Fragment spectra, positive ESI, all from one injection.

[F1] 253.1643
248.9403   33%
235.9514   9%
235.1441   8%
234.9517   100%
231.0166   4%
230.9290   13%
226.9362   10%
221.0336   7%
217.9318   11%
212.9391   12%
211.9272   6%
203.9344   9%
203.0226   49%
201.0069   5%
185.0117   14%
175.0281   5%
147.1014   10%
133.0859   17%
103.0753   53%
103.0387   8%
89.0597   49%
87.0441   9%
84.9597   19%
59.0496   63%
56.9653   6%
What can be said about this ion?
Fragment formulas: 147.1014 C7H15O3+, 103.0753 C5H11O2+, 103.0387 C4H7O3+, 89.0597 C4H9O2+, 87.0441 C4H7O2+, 59.0496 C3H7O+. The ion is C11H25O6+. Much of the strong signal is not assigned to this ion. RT 1.9 min.

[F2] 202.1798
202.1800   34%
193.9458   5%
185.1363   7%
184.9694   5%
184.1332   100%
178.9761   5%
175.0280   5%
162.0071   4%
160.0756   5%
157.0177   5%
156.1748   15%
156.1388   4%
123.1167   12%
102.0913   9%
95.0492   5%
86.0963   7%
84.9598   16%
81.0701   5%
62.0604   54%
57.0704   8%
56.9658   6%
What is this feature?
Precursor loses CH2O2 to 156.1748. Fragment formulas: 156.1748 C10H22N+, 123.1167 C9H15+, 102.0913 C5H12NO+, 62.0604 C2H8NO+. Likely formula C11H23NO2 ([M+H]+, ion C11H24NO2+). RT 1.9 min.

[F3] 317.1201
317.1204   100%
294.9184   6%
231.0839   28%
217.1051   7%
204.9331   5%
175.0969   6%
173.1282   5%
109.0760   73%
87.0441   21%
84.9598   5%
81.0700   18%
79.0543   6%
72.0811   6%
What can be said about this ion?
Likely formula C12H22O8 ([M+Na]+, ion C12H22NaO8+). Class: Carboxylic acids and derivatives. This scan alone may not settle the call. Estimated probability 0.87. RT 2.0 min.

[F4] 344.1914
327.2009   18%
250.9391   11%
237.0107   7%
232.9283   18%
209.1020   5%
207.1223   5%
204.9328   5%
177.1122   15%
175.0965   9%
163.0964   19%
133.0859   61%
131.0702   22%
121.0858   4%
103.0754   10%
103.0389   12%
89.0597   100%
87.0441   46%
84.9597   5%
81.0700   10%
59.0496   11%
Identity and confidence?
Likely formula C13H26O9 ([M+NH4]+, ion C13H30NO9+). Estimated probability 0.80. RT 2.0 min.

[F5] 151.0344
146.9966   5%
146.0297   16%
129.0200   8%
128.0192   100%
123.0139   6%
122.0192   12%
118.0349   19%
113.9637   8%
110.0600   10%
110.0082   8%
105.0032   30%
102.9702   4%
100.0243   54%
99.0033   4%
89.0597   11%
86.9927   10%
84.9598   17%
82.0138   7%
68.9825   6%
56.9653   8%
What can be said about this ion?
Probably not a sample metabolite as such: magnesium adduct ion, MgC5H7N2O2+. This scan alone may not settle the call. Estimated probability 0.74. RT 1.8 min.

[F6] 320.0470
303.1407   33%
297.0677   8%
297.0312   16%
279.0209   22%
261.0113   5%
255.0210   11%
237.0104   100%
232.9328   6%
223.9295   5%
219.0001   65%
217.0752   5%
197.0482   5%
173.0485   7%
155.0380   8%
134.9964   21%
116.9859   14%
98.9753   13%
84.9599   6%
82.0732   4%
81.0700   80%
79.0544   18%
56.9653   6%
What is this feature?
Fragments with one fitting formula: 81.0700 C6H9+, 79.0544 C6H7+. RT 2.0 min.

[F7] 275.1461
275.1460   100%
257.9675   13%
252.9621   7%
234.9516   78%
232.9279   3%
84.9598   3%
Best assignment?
The ion is C11H24NaO6+. Another ion of the same compound would help confirm this. RT 1.9 min.

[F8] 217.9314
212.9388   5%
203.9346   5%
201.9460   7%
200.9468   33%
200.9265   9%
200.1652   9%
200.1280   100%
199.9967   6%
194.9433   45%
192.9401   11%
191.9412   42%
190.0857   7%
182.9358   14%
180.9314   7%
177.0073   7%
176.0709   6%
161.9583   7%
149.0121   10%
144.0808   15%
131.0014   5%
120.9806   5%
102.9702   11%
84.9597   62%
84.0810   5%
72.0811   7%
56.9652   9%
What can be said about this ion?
Reads as inorganic or metal-containing ion. Estimated probability 0.80. RT 1.8 min.

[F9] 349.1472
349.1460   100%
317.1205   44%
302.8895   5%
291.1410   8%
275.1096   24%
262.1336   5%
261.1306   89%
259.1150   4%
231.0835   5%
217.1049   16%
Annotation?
Precursor loses CH4O to 317.1205, C5H8O4 to 217.1049. Likely formula C13H26O9 ([M+Na]+, ion C13H26NaO9+). Another ion of the same compound would help confirm this. Estimated probability 0.77. RT 1.9 min.

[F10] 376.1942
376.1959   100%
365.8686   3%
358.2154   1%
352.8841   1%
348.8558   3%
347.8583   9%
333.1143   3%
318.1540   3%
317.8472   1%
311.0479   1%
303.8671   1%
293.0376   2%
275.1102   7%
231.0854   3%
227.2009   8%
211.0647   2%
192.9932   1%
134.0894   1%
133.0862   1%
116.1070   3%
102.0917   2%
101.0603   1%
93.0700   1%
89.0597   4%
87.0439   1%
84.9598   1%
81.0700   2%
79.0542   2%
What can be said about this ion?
The ion is C15H31NNaO8+. Another ion of the same compound would help confirm this. RT 2.0 min.

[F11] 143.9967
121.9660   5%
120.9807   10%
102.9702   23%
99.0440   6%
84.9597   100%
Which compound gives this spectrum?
Reads as inorganic or metal-containing ion. This scan alone may not settle the call. Estimated probability 0.78. RT 1.8 min.

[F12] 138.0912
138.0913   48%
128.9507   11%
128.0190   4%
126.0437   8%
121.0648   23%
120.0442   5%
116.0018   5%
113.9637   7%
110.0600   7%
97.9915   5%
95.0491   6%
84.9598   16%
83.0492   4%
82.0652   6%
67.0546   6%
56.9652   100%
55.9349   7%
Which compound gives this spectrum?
Precursor loses NH3 to 121.0648. Assigned ions: 121.0648 C8H9O+, 110.0600 C6H8NO+, 82.0652 C5H8N+, 67.0546 C5H7+. The ion is C8H12NO+. Much of the strong signal is not assigned to this ion. RT 1.9 min.

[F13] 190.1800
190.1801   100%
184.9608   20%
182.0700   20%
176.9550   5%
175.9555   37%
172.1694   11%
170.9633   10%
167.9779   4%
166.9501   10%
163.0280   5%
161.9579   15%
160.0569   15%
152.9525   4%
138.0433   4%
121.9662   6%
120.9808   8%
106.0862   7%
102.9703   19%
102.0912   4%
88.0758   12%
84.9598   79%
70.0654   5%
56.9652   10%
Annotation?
Precursor loses H2O to 172.1694. Likely formula C10H20O2 ([M+NH4]+, ion C10H24NO2+). Much of the strong signal is not assigned to this ion. RT 1.9 min.

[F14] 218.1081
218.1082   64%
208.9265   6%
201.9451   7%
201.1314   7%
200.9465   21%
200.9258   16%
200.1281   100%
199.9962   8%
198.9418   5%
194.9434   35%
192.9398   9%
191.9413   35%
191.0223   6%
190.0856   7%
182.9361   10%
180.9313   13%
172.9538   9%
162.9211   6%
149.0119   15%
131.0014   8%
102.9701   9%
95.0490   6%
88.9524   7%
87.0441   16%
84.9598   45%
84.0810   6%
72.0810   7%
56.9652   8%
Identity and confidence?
Unassigned. RT 1.9 min.

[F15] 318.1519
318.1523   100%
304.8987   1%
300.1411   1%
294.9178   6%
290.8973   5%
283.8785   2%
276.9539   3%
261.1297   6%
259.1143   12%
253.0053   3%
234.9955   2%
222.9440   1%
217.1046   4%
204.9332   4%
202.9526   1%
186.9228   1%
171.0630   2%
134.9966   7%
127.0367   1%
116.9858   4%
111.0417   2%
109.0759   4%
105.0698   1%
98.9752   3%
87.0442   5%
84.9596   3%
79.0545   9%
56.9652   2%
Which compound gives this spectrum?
Precursor loses H2O to 300.1411. Tentative composition C18H24NO2S+. This scan alone may not settle the call. RT 1.9 min.

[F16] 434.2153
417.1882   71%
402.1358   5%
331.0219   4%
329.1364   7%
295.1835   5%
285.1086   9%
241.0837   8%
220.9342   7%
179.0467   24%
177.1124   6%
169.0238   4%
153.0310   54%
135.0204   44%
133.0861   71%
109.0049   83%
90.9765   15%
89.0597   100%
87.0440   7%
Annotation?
Precursor loses NH3 to 417.1882. Likely formula C16H33O10P ([M+NH4]+, ion C16H37NO10P+). Estimated probability 0.78. RT 1.9 min.
Candidates for C16H33O10P [M+NH4]+, with the chance of each: 18% O=P1(O)CCOCCOCCOCCOCCOCCOCCOCCO1 (in silico); 82% not listed

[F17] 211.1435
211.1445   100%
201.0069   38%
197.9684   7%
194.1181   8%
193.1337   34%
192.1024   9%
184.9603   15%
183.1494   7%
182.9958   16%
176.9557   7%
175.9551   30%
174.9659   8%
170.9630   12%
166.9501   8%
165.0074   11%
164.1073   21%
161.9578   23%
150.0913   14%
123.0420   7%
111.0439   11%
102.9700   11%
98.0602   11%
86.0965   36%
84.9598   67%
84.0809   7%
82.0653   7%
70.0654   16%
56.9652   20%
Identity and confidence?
Precursor loses NH3 to 194.1181, H2O to 193.1337, CO to 183.1494. Peaks explained: 193.1337 C11H17N2O+, 86.0965 C5H12N+. The ion is C11H19N2O2+. RT 1.9 min.

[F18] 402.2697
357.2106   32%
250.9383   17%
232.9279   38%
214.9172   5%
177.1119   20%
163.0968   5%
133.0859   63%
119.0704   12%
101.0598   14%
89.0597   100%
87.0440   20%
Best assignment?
Tentatively COCCOCCOCCOCCOCCOCCOCCOCCO (C17H36O9, [M+NH4]+). This scan alone may not settle the call. Estimated probability 0.51. RT 1.9 min.
Candidates for C17H36O9 [M+NH4]+, with the chance of each: 51% COCCOCCOCCOCCOCCOCCOCCOCCO; 49% not listed

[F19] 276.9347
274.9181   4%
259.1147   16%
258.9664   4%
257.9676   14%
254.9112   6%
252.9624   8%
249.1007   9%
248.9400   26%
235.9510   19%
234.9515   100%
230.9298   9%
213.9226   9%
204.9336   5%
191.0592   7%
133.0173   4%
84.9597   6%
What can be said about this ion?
Reads as inorganic or metal-containing ion. Estimated probability 0.80. RT 1.9 min.

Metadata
Organism or sample type: Homo sapiens
Instrument: Q Exactive
Study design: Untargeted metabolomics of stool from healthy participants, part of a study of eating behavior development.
Sample metadata: material: stool; clinical group: healthy; extract: ethanol-water (9:1); method: C18 RP-UHPLC, Q Exactive, positive mode
Study: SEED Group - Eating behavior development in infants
Keywords: Metabolomics
Repository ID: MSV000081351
